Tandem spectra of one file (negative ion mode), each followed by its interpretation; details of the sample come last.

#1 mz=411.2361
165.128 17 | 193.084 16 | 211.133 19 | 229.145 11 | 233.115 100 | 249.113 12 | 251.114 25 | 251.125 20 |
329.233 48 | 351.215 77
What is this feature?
Losses from the precursor: C2H4O2 to 351.215. CE 27.5.

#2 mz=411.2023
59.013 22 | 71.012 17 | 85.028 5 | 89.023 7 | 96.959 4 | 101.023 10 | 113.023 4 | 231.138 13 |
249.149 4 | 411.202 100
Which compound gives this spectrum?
Losses from the precursor: C6H10O5 to 249.149, C6H12O6 to 231.138. CE 27.5.

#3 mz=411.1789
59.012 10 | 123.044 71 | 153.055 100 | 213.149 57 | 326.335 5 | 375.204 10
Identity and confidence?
Unassigned. CE 27.5.

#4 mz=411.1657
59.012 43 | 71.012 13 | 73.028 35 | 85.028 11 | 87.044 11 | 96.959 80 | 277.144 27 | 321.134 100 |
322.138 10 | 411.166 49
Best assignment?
Likely formula C20H28O9 ([M-H]-, ion C20H27O9-). CE 27.5.

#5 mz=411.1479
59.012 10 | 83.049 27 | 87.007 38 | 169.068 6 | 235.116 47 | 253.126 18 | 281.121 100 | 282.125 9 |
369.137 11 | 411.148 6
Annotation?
Losses from the precursor: C2H2O to 369.137, C6H8O6 to 235.116. CE 27.5.

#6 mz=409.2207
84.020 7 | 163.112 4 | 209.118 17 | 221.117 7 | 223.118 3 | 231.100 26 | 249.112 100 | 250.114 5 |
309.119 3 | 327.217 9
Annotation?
Unassigned. CE 27.5.

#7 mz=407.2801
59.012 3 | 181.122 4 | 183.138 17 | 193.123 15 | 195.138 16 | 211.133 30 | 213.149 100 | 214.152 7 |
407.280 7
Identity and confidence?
Tentative composition C24H39O5-. CE 27.5.

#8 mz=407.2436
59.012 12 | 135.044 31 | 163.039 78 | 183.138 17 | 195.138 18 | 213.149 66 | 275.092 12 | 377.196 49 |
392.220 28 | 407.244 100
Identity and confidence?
Likely formula C23H36O6 ([M-H]-, ion C23H35O6-). CE 27.5.

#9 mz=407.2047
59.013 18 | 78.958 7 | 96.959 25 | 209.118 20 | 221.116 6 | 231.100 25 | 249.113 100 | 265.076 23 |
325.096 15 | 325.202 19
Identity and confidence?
No confident match or formula. CE 27.5.

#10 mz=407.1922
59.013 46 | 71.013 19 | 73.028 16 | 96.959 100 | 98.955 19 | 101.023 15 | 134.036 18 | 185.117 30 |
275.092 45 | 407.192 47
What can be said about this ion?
Tentative composition C18H31O10-. CE 27.5.

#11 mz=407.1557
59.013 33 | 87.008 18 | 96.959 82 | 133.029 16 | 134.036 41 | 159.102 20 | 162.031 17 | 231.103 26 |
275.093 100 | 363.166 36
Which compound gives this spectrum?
Tentative composition C17H27O11-. CE 27.5.

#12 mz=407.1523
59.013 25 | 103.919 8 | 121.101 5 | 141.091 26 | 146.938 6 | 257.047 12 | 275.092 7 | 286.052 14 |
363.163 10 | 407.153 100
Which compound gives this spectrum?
Losses from the precursor: CO2 to 363.163. CE 27.5.

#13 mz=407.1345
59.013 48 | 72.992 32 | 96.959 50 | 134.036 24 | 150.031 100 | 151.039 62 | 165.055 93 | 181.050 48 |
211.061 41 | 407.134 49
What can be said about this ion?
Likely formula C20H24O9 ([M-H]-, ion C20H23O9-). CE 27.5.

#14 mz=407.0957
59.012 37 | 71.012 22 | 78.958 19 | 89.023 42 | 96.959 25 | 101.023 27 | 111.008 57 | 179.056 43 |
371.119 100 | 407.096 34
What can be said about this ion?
Ion formula C13H24ClO12-; adduct and structure open. CE 27.5.

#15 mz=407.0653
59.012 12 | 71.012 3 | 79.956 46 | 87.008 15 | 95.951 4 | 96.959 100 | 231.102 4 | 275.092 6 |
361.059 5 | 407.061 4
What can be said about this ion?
Likely formula C15H20O11S ([M-H]-, ion C15H19O11S-). CE 27.5.

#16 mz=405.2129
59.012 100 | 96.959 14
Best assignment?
Tentative composition C19H33O9-. CE 27.5.

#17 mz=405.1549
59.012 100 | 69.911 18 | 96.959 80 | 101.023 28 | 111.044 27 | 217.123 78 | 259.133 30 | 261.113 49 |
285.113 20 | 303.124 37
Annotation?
Likely formula C21H26O8 ([M-H]-, ion C21H25O8-). CE 27.5.

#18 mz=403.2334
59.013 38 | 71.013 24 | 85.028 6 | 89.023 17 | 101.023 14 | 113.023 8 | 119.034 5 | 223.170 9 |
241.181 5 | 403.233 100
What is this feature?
Likely formula C20H36O8 ([M-H]-, ion C20H35O8-). CE 27.5.

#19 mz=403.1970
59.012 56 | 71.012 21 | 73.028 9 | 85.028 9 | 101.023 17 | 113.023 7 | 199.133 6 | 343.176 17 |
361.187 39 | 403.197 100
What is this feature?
Tentative composition C19H31O9-. The call may need more than this one scan. CE 27.5.

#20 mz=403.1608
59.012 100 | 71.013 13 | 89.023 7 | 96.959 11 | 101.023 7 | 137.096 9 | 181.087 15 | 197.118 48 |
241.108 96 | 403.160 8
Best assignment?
Tentative composition C18H27O10-. The call may need more than this one scan. CE 27.5.

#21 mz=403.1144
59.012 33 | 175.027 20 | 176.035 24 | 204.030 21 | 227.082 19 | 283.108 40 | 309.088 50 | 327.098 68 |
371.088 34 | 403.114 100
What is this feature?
Likely formula C19H20N2O8 ([M-H]-, ion C19H19N2O8-). CE 27.5.

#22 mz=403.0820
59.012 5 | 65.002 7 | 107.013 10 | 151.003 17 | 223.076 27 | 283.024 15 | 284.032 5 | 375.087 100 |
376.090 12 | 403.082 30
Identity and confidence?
Tentative composition C23H15O7-. CE 27.5.

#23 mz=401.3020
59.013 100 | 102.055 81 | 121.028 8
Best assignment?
Tentative composition C21H41N2O5-. CE 27.5.

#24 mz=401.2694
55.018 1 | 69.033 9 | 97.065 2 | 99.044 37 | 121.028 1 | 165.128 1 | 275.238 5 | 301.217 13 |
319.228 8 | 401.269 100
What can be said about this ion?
Ion formula C25H37O4-; adduct and structure open. CE 27.5.

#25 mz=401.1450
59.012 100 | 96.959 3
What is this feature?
Likely formula C18H26O10 ([M-H]-, ion C18H25O10-). CE 27.5.

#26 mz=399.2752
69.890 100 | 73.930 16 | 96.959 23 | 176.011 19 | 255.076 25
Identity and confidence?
Tentative composition C22H39O6-. Much of the strong signal is not assigned to this ion. CE 27.5.

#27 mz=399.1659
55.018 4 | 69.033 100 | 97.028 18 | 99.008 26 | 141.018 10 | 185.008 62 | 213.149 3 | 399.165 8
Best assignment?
Tentative composition C19H27O9-. CE 27.5.

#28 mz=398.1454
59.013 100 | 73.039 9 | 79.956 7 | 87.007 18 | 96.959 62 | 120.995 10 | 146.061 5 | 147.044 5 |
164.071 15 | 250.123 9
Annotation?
Tentative composition C18H24NO9-. CE 27.5.

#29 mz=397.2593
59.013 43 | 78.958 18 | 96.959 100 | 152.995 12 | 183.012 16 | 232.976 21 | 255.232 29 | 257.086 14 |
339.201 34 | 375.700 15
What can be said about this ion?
Tentative composition C22H37O6-. Much of the strong signal is not assigned to this ion. CE 27.5.

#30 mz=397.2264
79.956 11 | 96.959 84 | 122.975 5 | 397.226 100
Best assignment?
Tentative composition C18H37O7S-. The call may need more than this one scan. CE 27.5.

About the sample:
Species named by the depositors: Taraxacum mongolicum
Mass spectrometer: Q Exactive
Data set: Reference metabolome of Taraxacum mongolicum, several tissues, redundant spectra removed
